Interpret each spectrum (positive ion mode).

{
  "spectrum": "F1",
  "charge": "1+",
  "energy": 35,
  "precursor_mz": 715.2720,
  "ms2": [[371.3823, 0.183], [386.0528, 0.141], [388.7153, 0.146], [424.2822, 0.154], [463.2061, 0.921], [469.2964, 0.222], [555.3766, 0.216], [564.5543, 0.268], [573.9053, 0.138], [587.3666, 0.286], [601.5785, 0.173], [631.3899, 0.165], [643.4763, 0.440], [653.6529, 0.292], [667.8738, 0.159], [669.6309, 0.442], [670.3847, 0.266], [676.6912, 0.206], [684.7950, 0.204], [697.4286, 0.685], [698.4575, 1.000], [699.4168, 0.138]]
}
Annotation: Best ion formula, uncertain: C38H44NaO12+. Much of the strong signal is not assigned to this ion. It comes off at 76.3 min.

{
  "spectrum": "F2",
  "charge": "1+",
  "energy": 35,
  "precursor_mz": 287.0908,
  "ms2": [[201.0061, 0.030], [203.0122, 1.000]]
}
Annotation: Best ion formula, uncertain: C16H15O5+. A better scan would help confirm this. Confidence 0.70. It comes off at 76.4 min.
Chance of each structure for C16H14O5 [M+H]+: Oxypeucedanin, CC1(C)OC1COc1c2ccoc2cc2oc(=O)ccc12 16%; none of these 84%

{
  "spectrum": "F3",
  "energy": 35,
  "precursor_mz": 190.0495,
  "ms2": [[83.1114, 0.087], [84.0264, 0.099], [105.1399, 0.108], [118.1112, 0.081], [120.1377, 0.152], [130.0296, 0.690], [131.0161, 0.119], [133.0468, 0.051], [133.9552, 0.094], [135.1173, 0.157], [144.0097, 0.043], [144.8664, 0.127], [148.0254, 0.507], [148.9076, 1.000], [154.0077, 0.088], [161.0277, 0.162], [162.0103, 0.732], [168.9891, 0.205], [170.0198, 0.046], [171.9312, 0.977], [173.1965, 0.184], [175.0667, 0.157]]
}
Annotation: Precursor loses C2H4O2 to 130.0296. Formula: undetermined. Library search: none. It comes off at 76.4 min.

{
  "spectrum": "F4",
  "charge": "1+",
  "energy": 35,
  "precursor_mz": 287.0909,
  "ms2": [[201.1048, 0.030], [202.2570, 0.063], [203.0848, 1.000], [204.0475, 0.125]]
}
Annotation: Best ion formula, uncertain: C16H15O5+. A better scan would help confirm this. It comes off at 76.5 min.

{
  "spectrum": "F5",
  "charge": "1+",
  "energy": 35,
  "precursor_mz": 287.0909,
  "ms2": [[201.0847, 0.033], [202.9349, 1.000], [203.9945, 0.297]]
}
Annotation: Best ion formula, uncertain: C16H15O5+. A better scan would help confirm this. Much of the strong signal is not assigned to this ion. It comes off at 76.5 min.

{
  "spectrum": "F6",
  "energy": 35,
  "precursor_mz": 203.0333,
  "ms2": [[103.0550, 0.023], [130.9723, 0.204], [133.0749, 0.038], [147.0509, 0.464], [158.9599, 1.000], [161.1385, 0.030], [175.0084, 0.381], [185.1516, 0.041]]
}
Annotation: Reads as inorganic or metal-containing ion. A better scan would help confirm this. Confidence 0.78. The spectrum may be mixed. It comes off at 76.6 min.

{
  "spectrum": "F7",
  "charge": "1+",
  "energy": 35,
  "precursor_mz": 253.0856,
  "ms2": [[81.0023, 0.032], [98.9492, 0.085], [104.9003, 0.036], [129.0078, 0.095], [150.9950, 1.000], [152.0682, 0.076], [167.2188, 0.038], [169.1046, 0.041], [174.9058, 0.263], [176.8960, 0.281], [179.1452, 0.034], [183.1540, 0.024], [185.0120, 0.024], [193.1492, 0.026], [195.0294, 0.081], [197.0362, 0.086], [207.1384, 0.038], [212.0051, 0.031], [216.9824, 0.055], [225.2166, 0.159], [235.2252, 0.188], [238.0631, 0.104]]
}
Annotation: Best ion formula, uncertain: C16H13O3+. A better scan would help confirm this. Much of the strong signal is not assigned to this ion. It comes off at 76.7 min.

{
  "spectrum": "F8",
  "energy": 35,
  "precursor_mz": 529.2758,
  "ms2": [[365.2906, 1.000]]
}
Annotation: Formula candidates: C25H41N2O10+ (score 0.38, explains 66%); C23H46O11P+ (score 0.28, explains 74%). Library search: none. It comes off at 76.7 min.

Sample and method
Listed for the study as a whole: Petroselinum crispum, blank sample
Instrument: LTQ-FT (Thermo Fisher Scientific)
Run details: cultivar: Paramount; tissue: shoot; treatment: cultivation shelf grown; organism: Petroselinum crispum
Data set: LC-MS analysis of parsley
